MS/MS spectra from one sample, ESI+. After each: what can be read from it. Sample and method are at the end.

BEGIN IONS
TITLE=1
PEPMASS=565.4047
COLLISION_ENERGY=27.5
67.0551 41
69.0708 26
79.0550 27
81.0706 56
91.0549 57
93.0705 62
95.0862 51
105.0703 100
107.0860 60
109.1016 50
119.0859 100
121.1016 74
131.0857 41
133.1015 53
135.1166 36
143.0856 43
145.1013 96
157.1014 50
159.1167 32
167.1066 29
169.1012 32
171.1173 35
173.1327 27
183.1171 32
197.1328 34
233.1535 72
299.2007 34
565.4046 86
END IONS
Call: Tentatively CC(C#CC1=C(C)CC(O)CC1(C)C)=CC=CC(C)=CC=CC=C(C)C=CC=C(C)C#CC1C(C)=CC(O)CC1(C)C or a related isomer (C40H52O2, [M+H]+). Class: Prenol lipids. Estimated probability 0.51.
Ranked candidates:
- violaxanthin, CC(C=CC=C(C)C=CC12OC1(C)CC(O)CC2(C)C)=CC=CC=C(C)C=CC=C(C)C=CC12OC1(C)CC(O)CC2(C)C as [M+H-2H2O]+ 5%
- CC(C#CC1=C(C)CC(O)CC1(C)C)=CC=CC(C)=CC=CC=C(C)C=CC=C(C)C#CC1C(C)=CC(O)CC1(C)C as [M+H]+ 5%
- something else 90%
Peaks:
- 67.0551 = C5H7+
- 69.0708 = C5H9+
- 79.0550 = C6H7+
- 81.0706 = C6H9+
- 91.0549 = C7H7+
- 93.0705 = C7H9+
- 95.0862 = C7H11+
- 105.0703 = C8H9+
- 107.0860 = C8H11+
- 109.1016 = C8H13+
- 119.0859 = C9H11+
- 121.1016 = C9H13+
- 131.0857 = C10H11+
- 133.1015 = C10H13+
- 135.1166 = C10H15+
- 143.0856 = C11H11+
- 145.1013 = C11H13+
- 157.1014 = C12H13+
- 159.1167 = C12H15+
- 167.1066 = C10H15O2+
- 169.1012 = C13H13+
- 171.1173 = C13H15+
- 173.1327 = C13H17+
- 183.1171 = C14H15+
- 197.1328 = C15H17+
- 233.1535 = C15H21O2+
- 299.2007 = C20H27O2+
- 565.4046 = precursor

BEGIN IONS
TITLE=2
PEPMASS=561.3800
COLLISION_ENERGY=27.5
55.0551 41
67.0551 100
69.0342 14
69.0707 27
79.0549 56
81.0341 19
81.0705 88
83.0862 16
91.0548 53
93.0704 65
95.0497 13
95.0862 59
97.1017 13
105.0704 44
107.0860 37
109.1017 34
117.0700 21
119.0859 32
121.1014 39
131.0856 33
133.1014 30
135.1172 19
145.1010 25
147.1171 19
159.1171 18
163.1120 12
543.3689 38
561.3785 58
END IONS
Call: C33H53O7+; most likely C33H52O7 as [M+H]+. No structure assigned. Estimated probability 0.74.
Peaks:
- 55.0551 = C4H7+
- 67.0551 = C5H7+
- 69.0342 = C4H5O+
- 69.0707 = C5H9+
- 79.0549 = C6H7+
- 81.0341 = C5H5O+
- 81.0705 = C6H9+
- 83.0862 = C6H11+
- 91.0548 = C7H7+
- 93.0704 = C7H9+
- 95.0497 = C6H7O+
- 95.0862 = C7H11+
- 97.1017 = C7H13+
- 105.0704 = C8H9+
- 107.0860 = C8H11+
- 109.1017 = C8H13+
- 117.0700 = C9H9+
- 119.0859 = C9H11+
- 121.1014 = C9H13+
- 131.0856 = C10H11+
- 133.1014 = C10H13+
- 135.1172 = C10H15+
- 145.1010 = C11H13+
- 147.1171 = C11H15+
- 159.1171 = C12H15+
- 163.1120 = C11H15O+
- 543.3689 = C33H51O6+ (loss of H2O)
- 561.3785 = precursor

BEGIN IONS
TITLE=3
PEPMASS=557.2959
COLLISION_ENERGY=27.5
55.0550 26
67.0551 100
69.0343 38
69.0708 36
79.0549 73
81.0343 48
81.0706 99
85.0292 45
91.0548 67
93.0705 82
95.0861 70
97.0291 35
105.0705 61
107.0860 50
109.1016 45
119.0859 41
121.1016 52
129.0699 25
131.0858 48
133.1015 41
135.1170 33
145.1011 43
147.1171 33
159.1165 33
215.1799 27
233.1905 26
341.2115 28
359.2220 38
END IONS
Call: Ion formula probably C28H45O11+. Estimated probability 0.75.
Peaks:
- 55.0550 = C4H7+
- 67.0551 = C5H7+
- 69.0343 = C4H5O+
- 69.0708 = C5H9+
- 79.0549 = C6H7+
- 81.0343 = C5H5O+
- 81.0706 = C6H9+
- 85.0292 = C4H5O2+
- 91.0548 = C7H7+
- 93.0705 = C7H9+
- 95.0861 = C7H11+
- 97.0291 = C5H5O2+
- 105.0705 = C8H9+
- 107.0860 = C8H11+
- 109.1016 = C8H13+
- 119.0859 = C9H11+
- 121.1016 = C9H13+
- 129.0699 = C10H9+
- 131.0858 = C10H11+
- 133.1015 = C10H13+
- 135.1170 = C10H15+
- 145.1011 = C11H13+
- 147.1171 = C11H15+
- 159.1165 = C12H15+
- 215.1799 = C16H23+
- 233.1905 = C16H25O+
- 359.2220 = C22H31O4+ (loss of C6H14O7)

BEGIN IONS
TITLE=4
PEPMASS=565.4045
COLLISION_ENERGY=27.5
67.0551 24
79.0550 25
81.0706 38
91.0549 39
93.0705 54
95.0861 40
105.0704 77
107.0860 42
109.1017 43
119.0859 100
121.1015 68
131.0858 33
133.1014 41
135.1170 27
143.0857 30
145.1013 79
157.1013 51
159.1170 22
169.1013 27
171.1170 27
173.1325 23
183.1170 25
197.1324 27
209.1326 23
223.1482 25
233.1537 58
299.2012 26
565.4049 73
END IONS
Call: Tentatively CC(C#CC1=C(C)CC(O)CC1(C)C)=CC=CC(C)=CC=CC=C(C)C=CC=C(C)C#CC1C(C)=CC(O)CC1(C)C or a related isomer (C40H52O2, [M+H]+). Class: Prenol lipids. Estimated probability 0.51.
Ranked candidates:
- violaxanthin, CC(C=CC=C(C)C=CC12OC1(C)CC(O)CC2(C)C)=CC=CC=C(C)C=CC=C(C)C=CC12OC1(C)CC(O)CC2(C)C as [M+H-2H2O]+ 5%
- CC(C#CC1=C(C)CC(O)CC1(C)C)=CC=CC(C)=CC=CC=C(C)C=CC=C(C)C#CC1C(C)=CC(O)CC1(C)C as [M+H]+ 5%
- something else 90%
Peaks:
- 67.0551 = C5H7+
- 79.0550 = C6H7+
- 81.0706 = C6H9+
- 91.0549 = C7H7+
- 93.0705 = C7H9+
- 95.0861 = C7H11+
- 105.0704 = C8H9+
- 107.0860 = C8H11+
- 109.1017 = C8H13+
- 119.0859 = C9H11+
- 121.1015 = C9H13+
- 131.0858 = C10H11+
- 133.1014 = C10H13+
- 135.1170 = C10H15+
- 143.0857 = C11H11+
- 145.1013 = C11H13+
- 157.1013 = C12H13+
- 159.1170 = C12H15+
- 169.1013 = C13H13+
- 171.1170 = C13H15+
- 173.1325 = C13H17+
- 183.1170 = C14H15+
- 197.1324 = C15H17+
- 209.1326 = C16H17+
- 223.1482 = C17H19+
- 233.1537 = C15H21O2+
- 299.2012 = C20H27O2+
- 565.4049 = precursor

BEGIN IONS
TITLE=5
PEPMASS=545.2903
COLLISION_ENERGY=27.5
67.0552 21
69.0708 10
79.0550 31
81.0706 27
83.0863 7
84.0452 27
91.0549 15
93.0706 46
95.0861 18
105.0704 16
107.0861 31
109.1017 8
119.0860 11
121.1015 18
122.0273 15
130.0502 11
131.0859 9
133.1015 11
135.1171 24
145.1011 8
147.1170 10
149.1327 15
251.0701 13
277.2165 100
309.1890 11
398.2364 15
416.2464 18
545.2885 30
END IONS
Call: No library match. Ranked ion formulas (unconfirmed): C26H45N2O8S+ (95% of fragment height). Low-mass fragments fit 149.1327 C11H17+, 147.1170 C11H15+, 145.1011 C11H13+, 135.1171 C10H15+, 133.1015 C10H13+, 131.0859 C10H11+, 130.0502 C5H8NO3+, 121.1015 C9H13+, 119.0860 C9H11+, 109.1017 C8H13+, 107.0861 C8H11+, 105.0704 C8H9+, 95.0861 C7H11+, 93.0706 C7H9+, 91.0549 C7H7+, 84.0452 C4H6NO+, 83.0863 C6H11+, 81.0706 C6H9+, 79.0550 C6H7+. Commonly read as 91.0549 (benzyl or tropylium), 84.0452 (glutamate or glutamine fragment), though other structures fit.

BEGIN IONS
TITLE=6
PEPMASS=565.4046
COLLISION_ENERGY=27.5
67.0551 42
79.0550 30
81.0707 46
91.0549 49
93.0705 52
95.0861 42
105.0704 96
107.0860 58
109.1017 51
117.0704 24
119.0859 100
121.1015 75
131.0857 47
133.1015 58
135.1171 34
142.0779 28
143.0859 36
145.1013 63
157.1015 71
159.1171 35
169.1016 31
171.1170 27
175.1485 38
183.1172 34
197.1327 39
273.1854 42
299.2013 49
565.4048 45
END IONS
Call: Tentatively CC(C#CC1=C(C)CC(O)CC1(C)C)=CC=CC(C)=CC=CC=C(C)C=CC=C(C)C#CC1C(C)=CC(O)CC1(C)C or a related isomer (C40H52O2, [M+H]+). Class: Prenol lipids. Estimated probability 0.51.
Ranked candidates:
- violaxanthin, CC(C=CC=C(C)C=CC12OC1(C)CC(O)CC2(C)C)=CC=CC=C(C)C=CC=C(C)C=CC12OC1(C)CC(O)CC2(C)C as [M+H-2H2O]+ 5%
- CC(C#CC1=C(C)CC(O)CC1(C)C)=CC=CC(C)=CC=CC=C(C)C=CC=C(C)C#CC1C(C)=CC(O)CC1(C)C as [M+H]+ 5%
- something else 90%
Peaks:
- 67.0551 = C5H7+
- 79.0550 = C6H7+
- 81.0707 = C6H9+
- 91.0549 = C7H7+
- 93.0705 = C7H9+
- 95.0861 = C7H11+
- 105.0704 = C8H9+
- 107.0860 = C8H11+
- 109.1017 = C8H13+
- 117.0704 = C9H9+
- 119.0859 = C9H11+
- 121.1015 = C9H13+
- 131.0857 = C10H11+
- 133.1015 = C10H13+
- 135.1171 = C10H15+
- 142.0779 = C11H10+•
- 143.0859 = C11H11+
- 145.1013 = C11H13+
- 157.1015 = C12H13+
- 159.1171 = C12H15+
- 169.1016 = C13H13+
- 171.1170 = C13H15+
- 175.1485 = C13H19+
- 183.1172 = C14H15+
- 197.1327 = C15H17+
- 273.1854 = C18H25O2+
- 299.2013 = C20H27O2+
- 565.4048 = precursor

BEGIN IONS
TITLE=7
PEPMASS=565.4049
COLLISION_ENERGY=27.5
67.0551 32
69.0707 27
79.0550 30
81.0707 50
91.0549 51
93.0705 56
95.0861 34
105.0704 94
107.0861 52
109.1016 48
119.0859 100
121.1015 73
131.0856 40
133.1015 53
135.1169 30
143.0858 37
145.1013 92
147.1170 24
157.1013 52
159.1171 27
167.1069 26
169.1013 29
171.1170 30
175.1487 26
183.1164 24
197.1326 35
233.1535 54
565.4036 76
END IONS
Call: Tentatively CC(C#CC1=C(C)CC(O)CC1(C)C)=CC=CC(C)=CC=CC=C(C)C=CC=C(C)C#CC1C(C)=CC(O)CC1(C)C or a related isomer (C40H52O2, [M+H]+). Class: Prenol lipids. Estimated probability 0.51.
Ranked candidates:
- violaxanthin, CC(C=CC=C(C)C=CC12OC1(C)CC(O)CC2(C)C)=CC=CC=C(C)C=CC=C(C)C=CC12OC1(C)CC(O)CC2(C)C as [M+H-2H2O]+ 5%
- CC(C#CC1=C(C)CC(O)CC1(C)C)=CC=CC(C)=CC=CC=C(C)C=CC=C(C)C#CC1C(C)=CC(O)CC1(C)C as [M+H]+ 5%
- something else 90%
Peaks:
- 67.0551 = C5H7+
- 69.0707 = C5H9+
- 79.0550 = C6H7+
- 81.0707 = C6H9+
- 91.0549 = C7H7+
- 93.0705 = C7H9+
- 95.0861 = C7H11+
- 105.0704 = C8H9+
- 107.0861 = C8H11+
- 109.1016 = C8H13+
- 119.0859 = C9H11+
- 121.1015 = C9H13+
- 131.0856 = C10H11+
- 133.1015 = C10H13+
- 135.1169 = C10H15+
- 143.0858 = C11H11+
- 145.1013 = C11H13+
- 147.1170 = C11H15+
- 157.1013 = C12H13+
- 159.1171 = C12H15+
- 167.1069 = C10H15O2+
- 169.1013 = C13H13+
- 171.1170 = C13H15+
- 175.1487 = C13H19+
- 183.1164 = C14H15+
- 197.1326 = C15H17+
- 233.1535 = C15H21O2+
- 565.4036 = precursor

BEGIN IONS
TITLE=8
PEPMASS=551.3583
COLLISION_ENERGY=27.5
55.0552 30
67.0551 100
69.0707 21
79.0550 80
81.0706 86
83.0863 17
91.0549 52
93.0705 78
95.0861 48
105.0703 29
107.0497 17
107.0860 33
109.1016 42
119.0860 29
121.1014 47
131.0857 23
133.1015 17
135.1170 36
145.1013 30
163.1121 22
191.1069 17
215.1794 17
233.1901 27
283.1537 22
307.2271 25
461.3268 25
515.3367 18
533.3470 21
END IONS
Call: Ion formula probably C31H51O8+. Estimated probability 0.78.
Peaks:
- 55.0552 = C4H7+
- 67.0551 = C5H7+
- 69.0707 = C5H9+
- 79.0550 = C6H7+
- 81.0706 = C6H9+
- 83.0863 = C6H11+
- 91.0549 = C7H7+
- 93.0705 = C7H9+
- 95.0861 = C7H11+
- 105.0703 = C8H9+
- 107.0497 = C7H7O+
- 107.0860 = C8H11+
- 109.1016 = C8H13+
- 119.0860 = C9H11+
- 121.1014 = C9H13+
- 131.0857 = C10H11+
- 133.1015 = C10H13+
- 135.1170 = C10H15+
- 145.1013 = C11H13+
- 163.1121 = C11H15O+
- 191.1069 = C12H15O2+
- 215.1794 = C16H23+
- 233.1901 = C16H25O+
- 307.2271 = C19H31O3+
- 461.3268 = C28H45O5+ (loss of C3H6O3)
- 515.3367 = C31H47O6+ (loss of 2 H2O)
- 533.3470 = C31H49O7+ (loss of H2O)

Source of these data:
Study organism: Lycium chinense
Mass spectrometer: Q Exactive
Dataset: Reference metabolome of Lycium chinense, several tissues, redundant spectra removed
